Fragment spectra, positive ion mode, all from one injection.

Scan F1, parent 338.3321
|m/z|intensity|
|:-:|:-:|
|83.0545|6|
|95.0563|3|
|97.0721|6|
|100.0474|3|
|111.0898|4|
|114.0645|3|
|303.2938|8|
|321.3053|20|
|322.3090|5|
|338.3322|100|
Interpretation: Neutral losses: H2O + NH3 to 303.2938. RT = 495 s

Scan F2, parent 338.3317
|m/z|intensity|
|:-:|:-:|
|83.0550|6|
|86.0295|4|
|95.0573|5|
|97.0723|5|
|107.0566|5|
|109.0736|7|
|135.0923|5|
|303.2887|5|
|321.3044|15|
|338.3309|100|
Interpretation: Neutral losses: NH3 to 321.3044. RT = 493 s

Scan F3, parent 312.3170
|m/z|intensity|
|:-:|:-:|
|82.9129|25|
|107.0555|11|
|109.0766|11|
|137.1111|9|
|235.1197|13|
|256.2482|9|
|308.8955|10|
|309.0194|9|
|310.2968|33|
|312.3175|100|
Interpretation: By mass alone: 109.0766 C6H9N2+. RT = 491 s

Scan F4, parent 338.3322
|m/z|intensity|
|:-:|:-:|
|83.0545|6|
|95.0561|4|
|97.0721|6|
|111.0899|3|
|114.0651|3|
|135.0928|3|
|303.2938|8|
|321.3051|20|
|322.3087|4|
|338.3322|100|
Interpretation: Neutral losses: NH3 to 321.3051, H2O + NH3 to 303.2938. RT = 496 s

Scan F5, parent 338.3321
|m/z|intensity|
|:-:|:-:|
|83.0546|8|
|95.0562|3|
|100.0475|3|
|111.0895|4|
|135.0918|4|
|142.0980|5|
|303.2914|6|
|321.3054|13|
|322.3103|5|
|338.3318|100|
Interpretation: By mass alone: 135.0918 C8H11N2+. RT = 493 s

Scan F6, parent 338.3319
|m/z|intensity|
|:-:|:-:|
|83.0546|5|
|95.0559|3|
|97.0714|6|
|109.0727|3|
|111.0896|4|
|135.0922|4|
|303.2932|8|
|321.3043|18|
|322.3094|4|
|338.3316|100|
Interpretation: Neutral losses: NH3 to 321.3043, H2O + NH3 to 303.2932. RT = 494 s

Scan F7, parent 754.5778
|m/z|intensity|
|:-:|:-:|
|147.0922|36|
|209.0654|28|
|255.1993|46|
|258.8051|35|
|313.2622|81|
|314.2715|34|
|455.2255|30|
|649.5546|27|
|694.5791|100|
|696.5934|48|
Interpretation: By mass alone: 147.0922 C9H11N2+. RT = 489 s

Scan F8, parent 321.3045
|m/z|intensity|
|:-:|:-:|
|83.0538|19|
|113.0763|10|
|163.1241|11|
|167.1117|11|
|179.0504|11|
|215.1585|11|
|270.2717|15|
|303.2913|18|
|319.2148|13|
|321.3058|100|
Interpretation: Neutral losses: H2O to 303.2913. RT = 497 s

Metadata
Acquired on: maXis
Run type: blank
Project: 20200205 FecalKit LCMS Evaluation
